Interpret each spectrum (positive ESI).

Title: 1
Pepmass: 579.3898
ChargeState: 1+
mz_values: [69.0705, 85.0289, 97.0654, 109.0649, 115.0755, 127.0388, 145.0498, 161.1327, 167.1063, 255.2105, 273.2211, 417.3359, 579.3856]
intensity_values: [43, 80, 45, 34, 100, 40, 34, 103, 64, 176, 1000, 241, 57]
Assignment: [M+H]+ of C33H54O8; probably Timosaponin a1, CC1CCC2(OC1)OC1CC3C4CCC5CC(OC6OC(CO)C(O)C(O)C6O)CCC5(C)C4CCC3(C)C1C2C or a near isomer. Observed at 5.2 min.
Peak assignments: 579.3856 precursor; 417.3359 C27H45O3+ (loss of C6H10O5); 273.2211 C19H29O+; 255.2105 C19H27+; 167.1063 C10H15O2+; 161.1327 C12H17+; 127.0388 C6H7O3+; 115.0755 C6H11O2+; 97.0654 C6H9O+; 85.0289 C4H5O2+; 69.0705 C5H9+
Ranked candidates: Timosaponin a1, CC1CCC2(OC1)OC1CC3C4CCC5CC(OC6OC(CO)C(O)C(O)C6O)CCC5(C)C4CCC3(C)C1C2C as [M+H]+ 0.50; Asparagoside B, CC(CCC1(O)OC2CC3C4CCC5CC(O)CCC5(C)C4CCC3(C)C2C1C)COC1OC(CO)C(O)C(O)C1O as [M+H-H2O]+ 0.05; CC1CCC2(OC1)OC1CC3C4CCC5CC(OC(O)C(O)=C(O)C(O)CCO)CCC5(C)C4CCC3(C)C1C2C as [M+H]+ 0.03; not listed 0.42

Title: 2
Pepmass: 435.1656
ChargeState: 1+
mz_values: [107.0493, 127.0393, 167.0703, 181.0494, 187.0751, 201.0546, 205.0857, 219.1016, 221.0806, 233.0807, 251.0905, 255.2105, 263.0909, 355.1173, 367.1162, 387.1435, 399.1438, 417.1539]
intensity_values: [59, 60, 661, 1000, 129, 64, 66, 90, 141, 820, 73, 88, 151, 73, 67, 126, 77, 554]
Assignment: [M+H]+ of C22H26O9; a weak lead is Ciwujiatone, COc1cc(C(=O)C2COC(c3cc(OC)c(O)c(OC)c3)C2CO)cc(OC)c1O or something close to it. Likely class: Furanoid lignans. Observed at 5.2 min.
Peak assignments: 417.1539 C22H25O8+ (loss of H2O); 399.1438 C22H23O7+ (loss of 2 H2O); 387.1435 C21H23O7+ (loss of CH4O2); 355.1173 C20H19O6+ (loss of C2H8O3); 263.0909 C14H15O5+ (loss of C8H12O4); 251.0905 C13H15O5+ (loss of C9H12O4); 233.0807 C13H13O4+; 221.0806 C12H13O4+; 219.1016 C13H15O3+; 205.0857 C12H13O3+; 201.0546 C12H9O3+; 187.0751 C12H11O2+; 181.0494 C9H9O4+; 167.0703 C9H11O3+; 127.0393 C6H7O3+; 107.0493 C7H7O+
Ranked candidates for C22H26O9 [M+H]+: Ciwujiatone, COc1cc(C(=O)C2COC(c3cc(OC)c(O)c(OC)c3)C2CO)cc(OC)c1O 0.27; COc1cc(C2OCC3C2COC3(O)c2cc(OC)c(O)c(OC)c2)cc(OC)c1O (in silico) 0.03; not listed 0.70

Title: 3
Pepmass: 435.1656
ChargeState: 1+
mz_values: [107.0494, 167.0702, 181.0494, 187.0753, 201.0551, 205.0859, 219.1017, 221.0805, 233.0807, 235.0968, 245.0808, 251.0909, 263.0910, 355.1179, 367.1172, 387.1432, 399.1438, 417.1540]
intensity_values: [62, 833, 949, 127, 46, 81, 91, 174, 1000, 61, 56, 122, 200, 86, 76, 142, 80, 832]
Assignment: [M+H]+ of C22H26O9; a weak lead is Ciwujiatone, COc1cc(C(=O)C2COC(c3cc(OC)c(O)c(OC)c3)C2CO)cc(OC)c1O or something close to it. Likely class: Furanoid lignans. Observed at 5.2 min.
Peak assignments: 417.1540 C22H25O8+ (loss of H2O); 399.1438 C22H23O7+ (loss of 2 H2O); 387.1432 C21H23O7+ (loss of CH4O2); 367.1172 C21H19O6+ (loss of CH8O3); 355.1179 C20H19O6+ (loss of C2H8O3); 263.0910 C14H15O5+ (loss of C8H12O4); 251.0909 C13H15O5+ (loss of C9H12O4); 245.0808 C14H13O4+ (loss of C8H14O5); 235.0968 C13H15O4+; 233.0807 C13H13O4+; 221.0805 C12H13O4+; 219.1017 C13H15O3+; 205.0859 C12H13O3+; 201.0551 C12H9O3+; 187.0753 C12H11O2+; 181.0494 C9H9O4+; 167.0702 C9H11O3+; 107.0494 C7H7O+
Ranked candidates for C22H26O9 [M+H]+: Ciwujiatone, COc1cc(C(=O)C2COC(c3cc(OC)c(O)c(OC)c3)C2CO)cc(OC)c1O 0.27; COc1cc(C2OCC3C2COC3(O)c2cc(OC)c(O)c(OC)c2)cc(OC)c1O (in silico) 0.03; not listed 0.70

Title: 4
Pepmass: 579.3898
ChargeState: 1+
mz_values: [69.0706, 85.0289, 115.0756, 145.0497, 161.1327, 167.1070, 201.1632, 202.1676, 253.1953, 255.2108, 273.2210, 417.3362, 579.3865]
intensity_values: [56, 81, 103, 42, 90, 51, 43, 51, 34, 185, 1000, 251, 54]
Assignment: [M+H]+ of C33H54O8; probably Timosaponin a1, CC1CCC2(OC1)OC1CC3C4CCC5CC(OC6OC(CO)C(O)C(O)C6O)CCC5(C)C4CCC3(C)C1C2C or a near isomer. Observed at 5.2 min.
Peak assignments: 579.3865 precursor; 417.3362 C27H45O3+ (loss of C6H10O5); 273.2210 C19H29O+; 255.2108 C19H27+; 201.1632 C15H21+; 167.1070 C10H15O2+; 161.1327 C12H17+; 145.0497 C6H9O4+; 115.0756 C6H11O2+; 85.0289 C4H5O2+; 69.0706 C5H9+
Ranked candidates: Timosaponin a1, CC1CCC2(OC1)OC1CC3C4CCC5CC(OC6OC(CO)C(O)C(O)C6O)CCC5(C)C4CCC3(C)C1C2C as [M+H]+ 0.49; Asparagoside B, CC(CCC1(O)OC2CC3C4CCC5CC(O)CCC5(C)C4CCC3(C)C2C1C)COC1OC(CO)C(O)C(O)C1O as [M+H-H2O]+ 0.05; CC1CCC2(OC1)OC1CC3C4CCC5CC(OC(O)C(O)=C(O)C(O)CCO)CCC5(C)C4CCC3(C)C1C2C as [M+H]+ 0.03; not listed 0.43

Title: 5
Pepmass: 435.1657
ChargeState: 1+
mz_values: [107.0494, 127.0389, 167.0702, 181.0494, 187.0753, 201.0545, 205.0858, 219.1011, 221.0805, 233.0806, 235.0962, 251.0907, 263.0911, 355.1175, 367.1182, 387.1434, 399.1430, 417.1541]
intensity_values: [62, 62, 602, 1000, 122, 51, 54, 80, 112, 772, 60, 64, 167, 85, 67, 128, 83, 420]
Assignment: [M+H]+ of C22H26O9; a weak lead is Ciwujiatone, COc1cc(C(=O)C2COC(c3cc(OC)c(O)c(OC)c3)C2CO)cc(OC)c1O or something close to it. Likely class: Furanoid lignans. Observed at 5.2 min.
Peak assignments: 417.1541 C22H25O8+ (loss of H2O); 399.1430 C22H23O7+ (loss of 2 H2O); 387.1434 C21H23O7+ (loss of CH4O2); 367.1182 C21H19O6+ (loss of CH8O3); 355.1175 C20H19O6+ (loss of C2H8O3); 263.0911 C14H15O5+ (loss of C8H12O4); 251.0907 C13H15O5+ (loss of C9H12O4); 235.0962 C13H15O4+; 233.0806 C13H13O4+; 221.0805 C12H13O4+; 219.1011 C13H15O3+; 205.0858 C12H13O3+; 201.0545 C12H9O3+; 187.0753 C12H11O2+; 181.0494 C9H9O4+; 167.0702 C9H11O3+; 127.0389 C6H7O3+; 107.0494 C7H7O+
Ranked candidates for C22H26O9 [M+H]+: Ciwujiatone, COc1cc(C(=O)C2COC(c3cc(OC)c(O)c(OC)c3)C2CO)cc(OC)c1O 0.27; COc1cc(C2OCC3C2COC3(O)c2cc(OC)c(O)c(OC)c2)cc(OC)c1O (in silico) 0.03; not listed 0.70

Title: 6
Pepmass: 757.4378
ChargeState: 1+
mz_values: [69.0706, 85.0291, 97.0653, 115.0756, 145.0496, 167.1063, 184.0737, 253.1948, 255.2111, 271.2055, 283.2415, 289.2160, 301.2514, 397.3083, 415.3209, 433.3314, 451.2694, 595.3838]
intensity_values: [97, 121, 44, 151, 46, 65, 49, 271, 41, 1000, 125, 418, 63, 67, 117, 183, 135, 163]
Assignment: Ion C39H65O14+, likely [M+H]+ of C39H64O14; structure open. Likely class: Steroids and steroid derivatives. Observed at 5.3 min.
Peak assignments: 595.3838 C33H55O9+ (loss of C6H10O5); 451.2694 C25H39O7+; 433.3314 C27H45O4+; 415.3209 C27H43O3+; 289.2160 C19H29O2+; 283.2415 C21H31+; 271.2055 C19H27O+; 255.2111 C19H27+; 253.1948 C19H25+; 167.1063 C10H15O2+; 145.0496 C6H9O4+; 115.0756 C6H11O2+; 97.0653 C6H9O+; 85.0291 C4H5O2+; 69.0706 C5H9+

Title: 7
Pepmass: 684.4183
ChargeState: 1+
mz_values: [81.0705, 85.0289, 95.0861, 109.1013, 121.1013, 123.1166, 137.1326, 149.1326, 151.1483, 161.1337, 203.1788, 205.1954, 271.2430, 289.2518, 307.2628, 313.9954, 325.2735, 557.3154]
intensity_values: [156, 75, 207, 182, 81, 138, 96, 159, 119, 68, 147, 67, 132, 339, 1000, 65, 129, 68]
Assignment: Best ion formula, uncertain: C32H62NO14+. Observed at 5.3 min.
Peak assignments: 557.3154 C25H49O13+ (loss of C7H13NO); 325.2735 C20H37O3+; 307.2628 C20H35O2+; 289.2518 C20H33O+; 271.2430 C20H31+; 205.1954 C15H25+; 203.1788 C15H23+; 151.1483 C11H19+; 149.1326 C11H17+; 137.1326 C10H17+; 123.1166 C9H15+; 121.1013 C9H13+; 109.1013 C8H13+; 95.0861 C7H11+; 85.0289 C4H5O2+; 81.0705 C6H9+

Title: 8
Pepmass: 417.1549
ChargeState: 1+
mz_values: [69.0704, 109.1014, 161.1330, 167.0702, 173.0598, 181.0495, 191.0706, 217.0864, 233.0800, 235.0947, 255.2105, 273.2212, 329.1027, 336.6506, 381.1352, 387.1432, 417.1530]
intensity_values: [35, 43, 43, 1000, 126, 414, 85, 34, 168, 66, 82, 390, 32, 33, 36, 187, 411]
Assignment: Tentatively Ciwujiatone, COc1cc(C(=O)C2COC(c3cc(OC)c(O)c(OC)c3)C2CO)cc(OC)c1O (C22H26O9, [M+H-H2O]+). Likely class: Furanoid lignans. Observed at 5.3 min.
Peak assignments: 417.1530 precursor; 387.1432 C21H23O7+ (loss of CH2O); 233.0800 C13H13O4+ (loss of C9H12O4); 191.0706 C11H11O3+; 181.0495 C9H9O4+; 173.0598 C11H9O2+; 167.0702 C9H11O3+; 161.1330 C12H17+; 109.1014 C8H13+
Ranked candidates for C22H26O9 [M+H-H2O]+: Ciwujiatone, COc1cc(C(=O)C2COC(c3cc(OC)c(O)c(OC)c3)C2CO)cc(OC)c1O 0.57; COc1cc(C2OCC3C2COC3(O)c2cc(OC)c(O)c(OC)c2)cc(OC)c1O (in silico) 0.03; not listed 0.40

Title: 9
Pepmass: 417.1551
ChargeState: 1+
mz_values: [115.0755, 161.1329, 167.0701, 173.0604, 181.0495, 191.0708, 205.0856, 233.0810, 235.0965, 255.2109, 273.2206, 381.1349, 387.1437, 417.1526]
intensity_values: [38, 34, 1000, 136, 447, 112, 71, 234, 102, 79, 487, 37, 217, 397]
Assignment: Tentatively Ciwujiatone, COc1cc(C(=O)C2COC(c3cc(OC)c(O)c(OC)c3)C2CO)cc(OC)c1O (C22H26O9, [M+H-H2O]+). Likely class: Furanoid lignans. Observed at 5.3 min.
Peak assignments: 417.1526 precursor; 387.1437 C21H23O7+ (loss of CH2O); 235.0965 C13H15O4+ (loss of C9H10O4); 233.0810 C13H13O4+ (loss of C9H12O4); 205.0856 C12H13O3+; 191.0708 C11H11O3+; 181.0495 C9H9O4+; 173.0604 C11H9O2+; 167.0701 C9H11O3+
Ranked candidates for C22H26O9 [M+H-H2O]+: Ciwujiatone, COc1cc(C(=O)C2COC(c3cc(OC)c(O)c(OC)c3)C2CO)cc(OC)c1O 0.57; COc1cc(C2OCC3C2COC3(O)c2cc(OC)c(O)c(OC)c2)cc(OC)c1O (in silico) 0.03; not listed 0.40

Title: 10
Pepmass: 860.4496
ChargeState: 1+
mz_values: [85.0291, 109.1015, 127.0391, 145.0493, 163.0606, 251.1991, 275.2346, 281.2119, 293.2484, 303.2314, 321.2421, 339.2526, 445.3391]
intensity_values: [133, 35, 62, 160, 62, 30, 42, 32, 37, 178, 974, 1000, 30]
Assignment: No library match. No formula scored well. Small ions: 145.0493 C6H9O4+, 127.0391 C6H7O3+. Observed at 5.3 min.

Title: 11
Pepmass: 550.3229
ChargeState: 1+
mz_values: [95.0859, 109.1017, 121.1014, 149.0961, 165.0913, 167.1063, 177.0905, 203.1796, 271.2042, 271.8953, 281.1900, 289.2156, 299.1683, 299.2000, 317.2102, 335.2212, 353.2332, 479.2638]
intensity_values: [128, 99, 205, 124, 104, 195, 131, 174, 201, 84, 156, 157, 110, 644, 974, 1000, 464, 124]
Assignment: Ion C26H48NO11+, likely [M+NH4]+ of C26H44O11; structure open. Observed at 5.4 min.
Peak assignments: 479.2638 C26H39O8+ (loss of H9NO3); 353.2332 C20H33O5+ (loss of C6H15NO6); 299.2000 C20H27O2+; 289.2156 C19H29O2+; 281.1900 C20H25O+; 203.1796 C15H23+; 177.0905 C11H13O2+; 167.1063 C10H15O2+; 165.0913 C10H13O2+; 149.0961 C10H13O+; 121.1014 C9H13+; 109.1017 C8H13+; 95.0859 C7H11+

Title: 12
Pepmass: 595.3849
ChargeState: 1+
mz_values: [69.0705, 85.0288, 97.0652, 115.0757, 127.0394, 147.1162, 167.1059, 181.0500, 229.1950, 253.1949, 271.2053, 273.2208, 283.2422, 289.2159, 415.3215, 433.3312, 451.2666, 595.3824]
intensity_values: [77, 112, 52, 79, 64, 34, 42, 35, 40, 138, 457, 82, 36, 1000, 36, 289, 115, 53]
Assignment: Ion C33H55O9+, likely [M+H]+ of C33H54O9; structure open. Likely class: Steroids and steroid derivatives. Observed at 5.4 min.
Peak assignments: 595.3824 precursor; 433.3312 C27H45O4+ (loss of C6H10O5); 289.2159 C19H29O2+; 273.2208 C19H29O+; 271.2053 C19H27O+; 253.1949 C19H25+; 167.1059 C10H15O2+; 127.0394 C6H7O3+; 115.0757 C6H11O2+; 97.0652 C6H9O+; 85.0288 C4H5O2+; 69.0705 C5H9+

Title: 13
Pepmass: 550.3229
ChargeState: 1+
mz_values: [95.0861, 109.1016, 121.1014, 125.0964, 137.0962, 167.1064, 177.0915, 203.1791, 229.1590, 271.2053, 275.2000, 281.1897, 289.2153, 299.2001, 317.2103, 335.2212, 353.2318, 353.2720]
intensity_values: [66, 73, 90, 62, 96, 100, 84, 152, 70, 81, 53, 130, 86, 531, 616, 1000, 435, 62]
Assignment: Ion C26H48NO11+, likely [M+NH4]+ of C26H44O11; structure open. Some main peaks are unassigned, so the spectrum may be mixed. Observed at 5.4 min.

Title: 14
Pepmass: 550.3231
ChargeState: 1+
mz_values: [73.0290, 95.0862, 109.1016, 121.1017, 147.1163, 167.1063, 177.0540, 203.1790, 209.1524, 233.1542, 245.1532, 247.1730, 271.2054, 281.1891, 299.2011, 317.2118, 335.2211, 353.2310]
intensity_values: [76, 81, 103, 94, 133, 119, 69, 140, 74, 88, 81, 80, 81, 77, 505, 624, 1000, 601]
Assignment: Ion C26H48NO11+, likely [M+NH4]+ of C26H44O11; structure open. Some main peaks are unassigned, so the spectrum may be mixed. Observed at 5.4 min.

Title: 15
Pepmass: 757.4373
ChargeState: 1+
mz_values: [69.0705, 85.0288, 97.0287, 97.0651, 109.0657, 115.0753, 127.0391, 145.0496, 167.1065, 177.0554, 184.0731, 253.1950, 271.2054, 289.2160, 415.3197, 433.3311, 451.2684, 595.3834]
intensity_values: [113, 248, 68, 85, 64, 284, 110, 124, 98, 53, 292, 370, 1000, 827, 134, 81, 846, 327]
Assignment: Ion C39H65O14+, likely [M+H]+ of C39H64O14; structure open. Likely class: Steroids and steroid derivatives. Observed at 5.4 min.
Peak assignments: 595.3834 C33H55O9+ (loss of C6H10O5); 451.2684 C25H39O7+; 433.3311 C27H45O4+; 415.3197 C27H43O3+; 289.2160 C19H29O2+; 271.2054 C19H27O+; 253.1950 C19H25+; 184.0731 C9H12O4+•; 177.0554 C10H9O3+; 167.1065 C10H15O2+; 145.0496 C6H9O4+; 127.0391 C6H7O3+; 115.0753 C6H11O2+; 109.0657 C7H9O+; 97.0651 C6H9O+; 97.0287 C5H5O2+; 85.0288 C4H5O2+; 69.0705 C5H9+

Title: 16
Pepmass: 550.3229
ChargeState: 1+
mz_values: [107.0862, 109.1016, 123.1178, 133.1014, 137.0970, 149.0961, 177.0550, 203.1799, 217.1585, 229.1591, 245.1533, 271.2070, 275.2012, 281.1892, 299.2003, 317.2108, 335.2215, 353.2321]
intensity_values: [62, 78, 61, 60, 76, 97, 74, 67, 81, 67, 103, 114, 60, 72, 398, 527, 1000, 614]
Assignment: Ion C26H48NO11+, likely [M+NH4]+ of C26H44O11; structure open. Some main peaks are unassigned, so the spectrum may be mixed. Observed at 5.4 min.

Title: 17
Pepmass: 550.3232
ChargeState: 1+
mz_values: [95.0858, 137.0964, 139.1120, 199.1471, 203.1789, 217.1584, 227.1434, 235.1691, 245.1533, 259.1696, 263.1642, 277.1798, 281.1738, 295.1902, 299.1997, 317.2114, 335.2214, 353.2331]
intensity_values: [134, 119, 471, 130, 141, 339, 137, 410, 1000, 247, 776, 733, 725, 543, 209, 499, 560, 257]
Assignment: Ion C26H48NO11+, likely [M+NH4]+ of C26H44O11; structure open. Observed at 5.5 min.
Peak assignments: 353.2331 C20H33O5+ (loss of C6H15NO6); 299.1997 C20H27O2+; 295.1902 C17H27O4+; 281.1738 C16H25O4+; 277.1798 C17H25O3+; 263.1642 C16H23O3+; 259.1696 C17H23O2+; 245.1533 C16H21O2+; 235.1691 C15H23O2+; 227.1434 C16H19O+; 217.1584 C15H21O+; 203.1789 C15H23+; 139.1120 C9H15O+; 137.0964 C9H13O+; 95.0858 C7H11+

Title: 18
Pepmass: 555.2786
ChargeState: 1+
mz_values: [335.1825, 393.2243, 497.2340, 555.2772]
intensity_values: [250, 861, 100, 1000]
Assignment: Best ion formula, uncertain: C26H44NaO11+. Observed at 5.5 min.
Peak assignments: 555.2772 precursor; 393.2243 C20H34NaO6+ (loss of C6H10O5); 335.1825 C17H28NaO5+

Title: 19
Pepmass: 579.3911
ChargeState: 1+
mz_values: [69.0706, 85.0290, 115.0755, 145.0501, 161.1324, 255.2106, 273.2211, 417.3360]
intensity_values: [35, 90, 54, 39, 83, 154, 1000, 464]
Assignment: [M+H]+ of C33H54O8; probably Timosaponin a1, CC1CCC2(OC1)OC1CC3C4CCC5CC(OC6OC(CO)C(O)C(O)C6O)CCC5(C)C4CCC3(C)C1C2C or a near isomer. Observed at 5.5 min.
Peak assignments: 417.3360 C27H45O3+ (loss of C6H10O5); 273.2211 C19H29O+; 255.2106 C19H27+; 161.1324 C12H17+; 115.0755 C6H11O2+; 85.0290 C4H5O2+
Ranked candidates: Timosaponin a1, CC1CCC2(OC1)OC1CC3C4CCC5CC(OC6OC(CO)C(O)C(O)C6O)CCC5(C)C4CCC3(C)C1C2C as [M+H]+ 0.50; Asparagoside B, CC(CCC1(O)OC2CC3C4CCC5CC(O)CCC5(C)C4CCC3(C)C2C1C)COC1OC(CO)C(O)C(O)C1O as [M+H-H2O]+ 0.05; CC1CCC2(OC1)OC1CC3C4CCC5CC(OC(O)C(O)=C(O)C(O)CCO)CCC5(C)C4CCC3(C)C1C2C as [M+H]+ 0.03; not listed 0.42

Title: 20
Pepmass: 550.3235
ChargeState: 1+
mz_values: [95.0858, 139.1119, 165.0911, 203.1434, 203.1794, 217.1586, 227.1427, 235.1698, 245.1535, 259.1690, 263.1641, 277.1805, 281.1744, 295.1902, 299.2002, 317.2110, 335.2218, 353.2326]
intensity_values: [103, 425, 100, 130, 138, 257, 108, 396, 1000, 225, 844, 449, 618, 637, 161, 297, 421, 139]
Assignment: Ion C26H48NO11+, likely [M+NH4]+ of C26H44O11; structure open. Observed at 5.5 min.
Peak assignments: 353.2326 C20H33O5+ (loss of C6H15NO6); 299.2002 C20H27O2+; 295.1902 C17H27O4+; 281.1744 C16H25O4+; 277.1805 C17H25O3+; 263.1641 C16H23O3+; 259.1690 C17H23O2+; 245.1535 C16H21O2+; 235.1698 C15H23O2+; 227.1427 C16H19O+; 217.1586 C15H21O+; 203.1794 C15H23+; 203.1434 C14H19O+; 165.0911 C10H13O2+; 139.1119 C9H15O+; 95.0858 C7H11+

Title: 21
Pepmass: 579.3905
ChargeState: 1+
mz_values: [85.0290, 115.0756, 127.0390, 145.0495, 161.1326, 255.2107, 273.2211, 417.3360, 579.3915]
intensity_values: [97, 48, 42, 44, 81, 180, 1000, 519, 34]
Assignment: [M+H]+ of C33H54O8; probably Timosaponin a1, CC1CCC2(OC1)OC1CC3C4CCC5CC(OC6OC(CO)C(O)C(O)C6O)CCC5(C)C4CCC3(C)C1C2C or a near isomer. Observed at 5.5 min.
Peak assignments: 579.3915 precursor; 417.3360 C27H45O3+ (loss of C6H10O5); 273.2211 C19H29O+; 255.2107 C19H27+; 161.1326 C12H17+; 145.0495 C6H9O4+; 127.0390 C6H7O3+; 115.0756 C6H11O2+; 85.0290 C4H5O2+
Ranked candidates: Timosaponin a1, CC1CCC2(OC1)OC1CC3C4CCC5CC(OC6OC(CO)C(O)C(O)C6O)CCC5(C)C4CCC3(C)C1C2C as [M+H]+ 0.50; Asparagoside B, CC(CCC1(O)OC2CC3C4CCC5CC(O)CCC5(C)C4CCC3(C)C2C1C)COC1OC(CO)C(O)C(O)C1O as [M+H-H2O]+ 0.05; CC1CCC2(OC1)OC1CC3C4CCC5CC(OC(O)C(O)=C(O)C(O)CCO)CCC5(C)C4CCC3(C)C1C2C as [M+H]+ 0.03; not listed 0.42

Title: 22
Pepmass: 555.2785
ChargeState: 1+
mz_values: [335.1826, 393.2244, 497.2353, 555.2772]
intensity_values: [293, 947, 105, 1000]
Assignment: Best ion formula, uncertain: C26H44NaO11+. Observed at 5.5 min.
Peak assignments: 555.2772 precursor; 497.2353 C23H38NaO10+ (loss of C3H6O); 393.2244 C20H34NaO6+ (loss of C6H10O5); 335.1826 C17H28NaO5+

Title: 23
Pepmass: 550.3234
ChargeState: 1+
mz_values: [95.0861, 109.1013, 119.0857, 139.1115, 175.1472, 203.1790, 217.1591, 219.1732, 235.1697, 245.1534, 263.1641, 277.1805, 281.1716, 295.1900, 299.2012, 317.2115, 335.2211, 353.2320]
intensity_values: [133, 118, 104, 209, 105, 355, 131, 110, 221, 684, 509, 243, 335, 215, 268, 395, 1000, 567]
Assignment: Ion C26H48NO11+, likely [M+NH4]+ of C26H44O11; structure open. Observed at 5.5 min.
Peak assignments: 353.2320 C20H33O5+ (loss of C6H15NO6); 299.2012 C20H27O2+; 295.1900 C17H27O4+; 277.1805 C17H25O3+; 263.1641 C16H23O3+; 245.1534 C16H21O2+; 235.1697 C15H23O2+; 217.1591 C15H21O+; 203.1790 C15H23+; 175.1472 C13H19+; 139.1115 C9H15O+; 119.0857 C9H11+; 109.1013 C8H13+; 95.0861 C7H11+

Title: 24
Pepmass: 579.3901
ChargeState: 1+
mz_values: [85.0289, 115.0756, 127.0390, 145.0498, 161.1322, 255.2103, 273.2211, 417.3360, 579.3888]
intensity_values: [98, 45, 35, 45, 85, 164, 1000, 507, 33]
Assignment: [M+H]+ of C33H54O8; probably Timosaponin a1, CC1CCC2(OC1)OC1CC3C4CCC5CC(OC6OC(CO)C(O)C(O)C6O)CCC5(C)C4CCC3(C)C1C2C or a near isomer. Observed at 5.5 min.
Peak assignments: 579.3888 precursor; 417.3360 C27H45O3+ (loss of C6H10O5); 273.2211 C19H29O+; 255.2103 C19H27+; 161.1322 C12H17+; 145.0498 C6H9O4+; 115.0756 C6H11O2+; 85.0289 C4H5O2+
Ranked candidates: Timosaponin a1, CC1CCC2(OC1)OC1CC3C4CCC5CC(OC6OC(CO)C(O)C(O)C6O)CCC5(C)C4CCC3(C)C1C2C as [M+H]+ 0.49; Asparagoside B, CC(CCC1(O)OC2CC3C4CCC5CC(O)CCC5(C)C4CCC3(C)C2C1C)COC1OC(CO)C(O)C(O)C1O as [M+H-H2O]+ 0.05; CC1CCC2(OC1)OC1CC3C4CCC5CC(OC(O)C(O)=C(O)C(O)CCO)CCC5(C)C4CCC3(C)C1C2C as [M+H]+ 0.03; not listed 0.43

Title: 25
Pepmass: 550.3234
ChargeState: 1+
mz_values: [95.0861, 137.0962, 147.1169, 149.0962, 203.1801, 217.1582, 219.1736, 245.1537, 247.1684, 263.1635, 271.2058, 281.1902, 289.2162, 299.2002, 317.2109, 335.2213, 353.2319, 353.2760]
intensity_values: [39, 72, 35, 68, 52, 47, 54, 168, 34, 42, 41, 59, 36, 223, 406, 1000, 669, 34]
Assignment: Ion C26H48NO11+, likely [M+NH4]+ of C26H44O11; structure open. Some main peaks are unassigned, so the spectrum may be mixed. Observed at 5.5 min.

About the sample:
Organism: Agave tequilana
Mass spectrometer: Orbitrap Fusion
Study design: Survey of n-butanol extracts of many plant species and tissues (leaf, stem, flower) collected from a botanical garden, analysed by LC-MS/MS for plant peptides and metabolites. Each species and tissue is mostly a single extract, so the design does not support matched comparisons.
Setting: botanical garden, adult live plants
Material: leaf
Project: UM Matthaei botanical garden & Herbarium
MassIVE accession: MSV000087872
